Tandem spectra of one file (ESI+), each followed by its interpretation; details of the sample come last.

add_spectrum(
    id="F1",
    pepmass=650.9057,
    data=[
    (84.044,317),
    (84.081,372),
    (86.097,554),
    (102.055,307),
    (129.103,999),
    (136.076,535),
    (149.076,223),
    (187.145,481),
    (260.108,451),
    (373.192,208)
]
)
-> By mass alone: 129.103 C6H13N2O+, 102.055 C4H8NO2+, 86.097 C5H12N+, 84.081 C5H10N+, 84.044 C4H6NO+. Possible markers: 86.097 (leucine or isoleucine immonium), 84.081 (lysine or pipecolate immonium), 84.044 (glutamate or glutamine fragment). Retention 237 s.

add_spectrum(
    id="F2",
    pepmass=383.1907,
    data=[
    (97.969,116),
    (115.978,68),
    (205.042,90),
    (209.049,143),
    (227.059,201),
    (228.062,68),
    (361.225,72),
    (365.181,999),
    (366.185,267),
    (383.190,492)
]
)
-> Mass differences fit H2O to 365.181. Ranked ion formulas (unconfirmed): C21H27N4OS+ 0.23. Retention 401 s.

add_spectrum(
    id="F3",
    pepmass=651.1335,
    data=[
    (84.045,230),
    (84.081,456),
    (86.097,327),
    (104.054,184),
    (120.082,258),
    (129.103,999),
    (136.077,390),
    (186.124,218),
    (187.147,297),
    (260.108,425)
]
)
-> By mass alone: 136.077 C8H10NO+, 129.103 C6H13N2O+, 120.082 C8H10N+, 86.097 C5H12N+, 84.081 C5H10N+, 84.045 C4H6NO+. Possible markers: 136.077 (tyrosine immonium), 120.082 (phenylalanine immonium), 86.097 (leucine or isoleucine immonium). Retention 237 s.

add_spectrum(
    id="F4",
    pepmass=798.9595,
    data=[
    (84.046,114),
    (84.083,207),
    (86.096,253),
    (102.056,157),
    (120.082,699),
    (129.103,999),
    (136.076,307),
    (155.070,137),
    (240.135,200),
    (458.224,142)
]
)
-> By mass alone: 136.076 C8H10NO+, 120.082 C8H10N+, 102.056 C4H8NO2+, 86.096 C5H12N+. Possible markers: 136.076 (tyrosine immonium), 120.082 (phenylalanine immonium). Retention 295 s.

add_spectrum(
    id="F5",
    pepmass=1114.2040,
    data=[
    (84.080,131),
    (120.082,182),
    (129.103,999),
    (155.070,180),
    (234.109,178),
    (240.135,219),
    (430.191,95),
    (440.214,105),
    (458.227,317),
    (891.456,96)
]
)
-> By mass alone: 129.103 C6H13N2O+, 120.082 C8H10N+, 84.080 C5H10N+. Possible markers: 120.082 (phenylalanine immonium). Retention 309 s.

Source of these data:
Source: Mus musculus
Mass spectrometer: impact
Preparation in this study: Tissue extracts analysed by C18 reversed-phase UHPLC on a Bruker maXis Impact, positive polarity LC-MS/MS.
Sample: material: uterus; method: C18 RP-UHPLC positive maXis Impact; treatment: Trichomonas colonization
Keywords: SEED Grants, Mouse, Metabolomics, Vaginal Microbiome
